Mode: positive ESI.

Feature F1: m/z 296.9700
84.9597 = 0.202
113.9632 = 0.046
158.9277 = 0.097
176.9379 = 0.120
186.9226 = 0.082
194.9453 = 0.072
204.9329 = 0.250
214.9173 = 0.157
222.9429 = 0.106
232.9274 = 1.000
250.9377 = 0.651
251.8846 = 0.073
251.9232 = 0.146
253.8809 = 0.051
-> Reads as inorganic or metal-containing ion. Estimated probability 0.80. tR 8.3 min.

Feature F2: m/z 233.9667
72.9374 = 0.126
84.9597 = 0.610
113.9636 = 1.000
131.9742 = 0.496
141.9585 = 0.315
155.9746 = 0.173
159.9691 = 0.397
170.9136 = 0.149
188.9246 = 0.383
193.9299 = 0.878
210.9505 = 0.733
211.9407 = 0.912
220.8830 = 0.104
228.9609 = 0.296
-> Reads as inorganic or metal-containing ion. Estimated probability 0.80. tR 8.3 min.

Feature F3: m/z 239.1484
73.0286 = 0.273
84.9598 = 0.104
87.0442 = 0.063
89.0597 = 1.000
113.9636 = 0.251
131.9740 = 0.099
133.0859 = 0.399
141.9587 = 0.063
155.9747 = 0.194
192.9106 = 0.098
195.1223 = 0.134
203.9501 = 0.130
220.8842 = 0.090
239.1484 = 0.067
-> Tentatively pentaethylene glycol, OCCOCCOCCOCCOCCO (C10H22O6, [M+H]+). Estimated probability 0.52. tR 8.3 min.
Possible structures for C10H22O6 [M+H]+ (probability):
  52% pentaethylene glycol, OCCOCCOCCOCCOCCO
  48% not listed
Annotated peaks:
  73.0286 C3H5O2+ (C7H18O4 lost)
  87.0442 C4H7O2+ (C6H16O4 lost)
  89.0597 C4H9O2+ (C6H14O4 lost)
  133.0859 C6H13O3+ (C4H10O3 lost)
  195.1223 C8H19O5+ (C2H4O lost)
  239.1484 precursor

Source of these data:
Source given for the study: environmental samples
Mass spectrometer: Q Exactive
Study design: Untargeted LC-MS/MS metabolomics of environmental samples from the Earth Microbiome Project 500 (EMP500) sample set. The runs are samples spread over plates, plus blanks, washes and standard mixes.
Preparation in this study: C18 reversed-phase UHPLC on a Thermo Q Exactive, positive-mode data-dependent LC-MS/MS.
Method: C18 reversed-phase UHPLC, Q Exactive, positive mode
Study: EMP 500 Metabolomics
